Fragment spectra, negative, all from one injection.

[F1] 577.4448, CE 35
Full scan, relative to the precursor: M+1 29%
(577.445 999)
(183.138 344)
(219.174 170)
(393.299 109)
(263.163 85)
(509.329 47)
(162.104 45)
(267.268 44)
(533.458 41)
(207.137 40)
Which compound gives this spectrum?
Precursor loses CO2 to 533.458. Tentative formulas, best first: C35H61O6- (score 0.66, explains 78%). The first would be C35H62O6 as [M-H]-. If C35H61O6-: main product ions: 533.458 C34H61O4-, 393.299 C24H41O4-, 267.268 C18H35O-, 263.163 C16H23O3-, 219.174 C15H23O-, 207.137 C13H19O2-, 183.138 C11H19O2-. Eluted at 177 s.

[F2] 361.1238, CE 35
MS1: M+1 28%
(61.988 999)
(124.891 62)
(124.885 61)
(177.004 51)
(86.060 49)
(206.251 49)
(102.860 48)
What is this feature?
Tentative formulas, best first: C14H21N2O9- (score 0.25, explains 61%). Eluted at 66 s.

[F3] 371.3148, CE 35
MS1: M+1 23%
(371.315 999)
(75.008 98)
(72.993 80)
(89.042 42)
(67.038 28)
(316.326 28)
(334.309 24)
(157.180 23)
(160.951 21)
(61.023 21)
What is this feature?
No confident match or formula. Eluted at 169 s.

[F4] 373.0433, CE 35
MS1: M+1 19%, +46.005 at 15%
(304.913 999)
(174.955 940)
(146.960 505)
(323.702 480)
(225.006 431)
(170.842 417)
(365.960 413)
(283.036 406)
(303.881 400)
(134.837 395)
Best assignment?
Likely inorganic or metal-containing ion. Estimated probability 0.65. Eluted at 185 s.

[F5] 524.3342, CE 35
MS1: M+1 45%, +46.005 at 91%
(464.313 999) <C23H47NO6P- (loss of C2H4O2)>
(124.929 163)
(201.863 161)
(150.895 149)
(516.720 147)
(135.937 141)
(99.894 135)
(280.240 129)
(84.968 127)
Annotation?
Ion formula probably C25H51NO8P-. This scan alone may not settle the call. Estimated probability 0.70. Eluted at 152 s.

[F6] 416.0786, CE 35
(262.086 999) <C17H12NO2- (loss of C6H3ClN2O)>
(416.079 631) <C23H15ClN3O3- (precursor)>
(143.049 283) <C10H7O->
(126.995 248) <C6H4ClO->
(84.008 91) <C3H2NO2->
(276.089 35)
(326.684 28)
(158.921 28)
(408.491 28)
(235.058 26)
Best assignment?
Tentatively O=C(Nc1ccccc1)c1cc2ccccc2c(N=Nc2cc(Cl)ccc2O)c1O (C23H16ClN3O3, [M-H]-). Likely class: Naphthalenes. Estimated probability 0.53. The spectrum may be mixed. Eluted at 151 s.
Chance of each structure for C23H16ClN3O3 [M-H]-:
  O=C(Nc1ccccc1)c1cc2ccccc2c(N=Nc2cc(Cl)ccc2O)c1O: 0.53
  something else: 0.47

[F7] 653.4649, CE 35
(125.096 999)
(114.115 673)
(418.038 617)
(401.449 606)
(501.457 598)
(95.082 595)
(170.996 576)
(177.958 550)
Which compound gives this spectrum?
Composition C37H65O9-; not identified further. This scan alone may not settle the call. Some main peaks are unassigned, so the spectrum may be mixed. Eluted at 177 s.

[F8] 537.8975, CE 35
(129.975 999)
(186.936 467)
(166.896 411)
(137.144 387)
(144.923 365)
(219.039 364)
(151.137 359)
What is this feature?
Likely inorganic or metal-containing ion. Estimated probability 0.65. Eluted at 22 s.

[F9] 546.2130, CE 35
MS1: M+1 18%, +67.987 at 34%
(100.040 999) <C4H6NO2->
(546.214 830) <C19H36N3O15- (precursor)>
(160.061 816) <C6H10NO4->
(220.082 804) <C8H14NO6->
(321.129 729) <C12H21N2O8->
(277.183 705)
(262.092 667) <C10H16NO7->
(381.150 577) <C14H25N2O10- (loss of C5H11NO5)>
(202.071 559) <C8H12NO5->
(100.933 474)
Identity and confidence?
Likely Glucosaminide, NC1C(OC2C(CO)OC(OC3C(CO)OC(O)C(N)C3O)C(N)C2O)OC(CO)C(O)C1O (C18H35N3O13, [M+HCOO]-). Estimated probability 0.72. Eluted at 110 s.
Chance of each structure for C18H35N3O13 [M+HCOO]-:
  Glucosaminide, NC1C(OC2C(CO)OC(OC3C(CO)OC(O)C(N)C3O)C(N)C2O)OC(CO)C(O)C1O: 0.72
  something else: 0.28

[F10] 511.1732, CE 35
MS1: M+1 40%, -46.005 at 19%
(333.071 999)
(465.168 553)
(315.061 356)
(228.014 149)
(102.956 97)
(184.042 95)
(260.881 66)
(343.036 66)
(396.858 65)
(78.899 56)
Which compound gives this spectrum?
Precursor loses CH2O2 to 465.168. Tentative formulas, best first: C27H31N2O4S2- (score 0.21, explains 77%). Eluted at 174 s.

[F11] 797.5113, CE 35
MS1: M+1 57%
(797.511 999) <C54H69O5- (precursor)>
(473.304 235) <C32H41O3->
(311.200 183) <C21H27O2->
(485.303 93) <C33H41O3->
(323.199 72) <C22H27O2->
(149.096 66) <C10H13O->
(158.974 28)
(782.632 22)
(264.714 22)
(330.691 21)
Best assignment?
Ion formula probably C54H69O5-. Likely class: Benzene and substituted derivatives. Estimated probability 0.86. Eluted at 187 s.

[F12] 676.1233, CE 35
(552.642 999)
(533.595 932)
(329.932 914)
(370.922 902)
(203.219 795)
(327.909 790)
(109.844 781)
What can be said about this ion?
Likely inorganic or metal-containing ion. Estimated probability 0.65. Eluted at 142 s.

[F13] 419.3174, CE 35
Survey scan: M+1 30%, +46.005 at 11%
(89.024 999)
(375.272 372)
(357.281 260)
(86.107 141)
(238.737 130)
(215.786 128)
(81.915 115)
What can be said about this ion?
Ion formula probably C24H44NaO4-. Another ion of the same compound would help confirm this. Eluted at 143 s.

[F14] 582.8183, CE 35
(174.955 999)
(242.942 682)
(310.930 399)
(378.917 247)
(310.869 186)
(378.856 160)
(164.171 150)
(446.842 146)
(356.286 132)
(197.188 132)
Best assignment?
Likely inorganic or metal-containing ion. Estimated probability 0.80. The spectrum may be mixed. Eluted at 56 s.

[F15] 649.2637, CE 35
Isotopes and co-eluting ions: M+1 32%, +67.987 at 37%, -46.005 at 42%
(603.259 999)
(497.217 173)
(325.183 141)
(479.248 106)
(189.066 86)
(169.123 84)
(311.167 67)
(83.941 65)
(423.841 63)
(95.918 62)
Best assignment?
Precursor loses CH2O2 to 603.259. Tentative formulas, best first: C31H41N2O13- (score 0.17, explains 69%). Eluted at 113 s.

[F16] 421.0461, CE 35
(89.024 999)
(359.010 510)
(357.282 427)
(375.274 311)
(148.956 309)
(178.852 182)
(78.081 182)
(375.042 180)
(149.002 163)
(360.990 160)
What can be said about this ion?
Not annotated. The spectrum may be mixed. Eluted at 134 s.

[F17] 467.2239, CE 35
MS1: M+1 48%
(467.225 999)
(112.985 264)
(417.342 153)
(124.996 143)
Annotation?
Ion formula probably C22H34F3O7-. Another ion of the same compound would help confirm this. Eluted at 96 s.

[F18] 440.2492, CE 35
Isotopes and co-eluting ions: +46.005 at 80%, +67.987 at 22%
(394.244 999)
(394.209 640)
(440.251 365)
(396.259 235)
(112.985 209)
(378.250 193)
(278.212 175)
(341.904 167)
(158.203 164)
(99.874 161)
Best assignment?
Precursor loses CO2 to 396.259, CH2O2 to 394.244, C2H6O to 394.209. Eluted at 106 s.

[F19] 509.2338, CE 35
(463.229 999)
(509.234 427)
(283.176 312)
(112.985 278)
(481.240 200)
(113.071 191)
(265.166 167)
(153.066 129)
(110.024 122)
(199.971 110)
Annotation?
Precursor loses CH2O2 to 463.229. The spectrum may be mixed. Eluted at 98 s.

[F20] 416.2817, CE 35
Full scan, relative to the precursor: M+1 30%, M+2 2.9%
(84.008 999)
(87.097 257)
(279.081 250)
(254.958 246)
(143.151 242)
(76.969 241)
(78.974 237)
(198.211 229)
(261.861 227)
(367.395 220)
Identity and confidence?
Tentative formulas, best first: C25H38NO4- (score 0.10, explains 17%); C22H42NO4S- (score 0.09, explains 34%). Eluted at 87 s.

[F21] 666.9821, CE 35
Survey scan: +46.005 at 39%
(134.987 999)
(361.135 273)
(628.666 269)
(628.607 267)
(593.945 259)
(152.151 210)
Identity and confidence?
Likely inorganic or metal-containing ion. Estimated probability 0.65. Eluted at 136 s.

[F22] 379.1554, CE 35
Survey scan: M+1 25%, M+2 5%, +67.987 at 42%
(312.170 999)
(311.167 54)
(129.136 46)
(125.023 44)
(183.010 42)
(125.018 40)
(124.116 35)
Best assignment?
No confident match or formula. Eluted at 112 s.

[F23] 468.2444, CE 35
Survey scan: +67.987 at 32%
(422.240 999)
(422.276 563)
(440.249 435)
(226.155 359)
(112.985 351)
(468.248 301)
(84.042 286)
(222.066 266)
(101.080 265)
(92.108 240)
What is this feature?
Precursor loses CO to 440.249, CH2O2 to 422.240. Eluted at 107 s.

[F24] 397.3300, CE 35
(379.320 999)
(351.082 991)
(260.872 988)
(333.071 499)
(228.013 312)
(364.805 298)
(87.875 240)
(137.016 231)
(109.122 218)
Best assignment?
Composition C24H45O4-; not identified further. This scan alone may not settle the call. Some main peaks are unassigned, so the spectrum may be mixed. The spectrum may be mixed. Eluted at 153 s.

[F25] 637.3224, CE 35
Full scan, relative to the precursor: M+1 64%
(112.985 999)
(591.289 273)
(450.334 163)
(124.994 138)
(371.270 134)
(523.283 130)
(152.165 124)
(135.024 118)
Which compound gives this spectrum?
Tentative formulas, best first: C37H47F2N2O3S- (score 0.21, explains 91%). Eluted at 96 s.

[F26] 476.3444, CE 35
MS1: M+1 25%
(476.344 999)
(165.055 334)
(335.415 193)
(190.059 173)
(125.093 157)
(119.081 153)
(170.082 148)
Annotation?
Ion formula probably C29H47O5-. What was isolated is the M+1 isotope of that ion. Eluted at 164 s.

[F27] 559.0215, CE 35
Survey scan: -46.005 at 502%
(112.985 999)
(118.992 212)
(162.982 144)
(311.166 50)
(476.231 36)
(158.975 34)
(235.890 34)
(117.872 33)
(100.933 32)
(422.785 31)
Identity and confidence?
Likely inorganic or metal-containing ion. Estimated probability 0.80. Eluted at 109 s.

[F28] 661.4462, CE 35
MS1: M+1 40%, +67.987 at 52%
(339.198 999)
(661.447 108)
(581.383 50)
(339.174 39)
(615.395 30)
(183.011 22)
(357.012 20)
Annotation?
No confident match or formula. Eluted at 120 s.

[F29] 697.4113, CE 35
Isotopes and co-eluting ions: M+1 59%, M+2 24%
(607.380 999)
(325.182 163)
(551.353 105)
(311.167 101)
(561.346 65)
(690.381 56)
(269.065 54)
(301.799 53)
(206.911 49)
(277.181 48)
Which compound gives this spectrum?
Precursor loses C6H10O4 to 551.353. Tentative formulas, best first: C44H57O7- (score 0.50, explains 67%). Eluted at 113 s.

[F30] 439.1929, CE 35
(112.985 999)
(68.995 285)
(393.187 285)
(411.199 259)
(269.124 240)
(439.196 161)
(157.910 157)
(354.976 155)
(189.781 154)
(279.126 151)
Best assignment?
Unknown. The spectrum may be mixed. Eluted at 100 s.

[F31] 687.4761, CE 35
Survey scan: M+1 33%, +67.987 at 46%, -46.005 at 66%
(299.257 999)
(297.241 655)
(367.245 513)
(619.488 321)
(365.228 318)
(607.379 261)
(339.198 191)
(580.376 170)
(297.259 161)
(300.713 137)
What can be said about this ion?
Tentative formulas, best first: C41H68O6P- (score 0.52, explains 80%). If C41H68O6P-: fragments: 365.228 C28H29-, 339.198 C22H27O3-, 299.257 C18H35O3-, 297.259 C22H33-, 297.241 C18H33O3-. Eluted at 121 s.

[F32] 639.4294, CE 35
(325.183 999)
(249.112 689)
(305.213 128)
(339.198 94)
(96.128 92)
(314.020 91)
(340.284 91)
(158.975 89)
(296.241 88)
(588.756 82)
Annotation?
Ion formula probably C36H61O9-. What was isolated is the M+2 isotope of that ion. Estimated probability 0.51. The spectrum may be mixed. Eluted at 115 s.

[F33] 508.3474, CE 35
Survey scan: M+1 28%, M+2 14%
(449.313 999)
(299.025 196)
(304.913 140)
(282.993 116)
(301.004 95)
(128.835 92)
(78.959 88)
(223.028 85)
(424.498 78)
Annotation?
Tentative formulas, best first: C25H50NO9- (score 0.15, explains 35%). Eluted at 137 s.

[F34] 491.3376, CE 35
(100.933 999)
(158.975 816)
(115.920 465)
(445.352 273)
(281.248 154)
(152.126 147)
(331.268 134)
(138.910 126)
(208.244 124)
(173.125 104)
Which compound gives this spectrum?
Ion formula probably C27H48NaO6-. Another ion of the same compound would help confirm this. Some main peaks are unassigned, so the spectrum may be mixed. Eluted at 160 s.

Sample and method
Organism or sample type: Homo sapiens
Acquired on: Obitrap ID-X Tribrid
Method: HILIC, negative ESI, metabolomics
Clinical group: deceased body donor
Decomposition stage: Skeletonised
Material: tibial bone
Time: 790 days post-mortem
Project: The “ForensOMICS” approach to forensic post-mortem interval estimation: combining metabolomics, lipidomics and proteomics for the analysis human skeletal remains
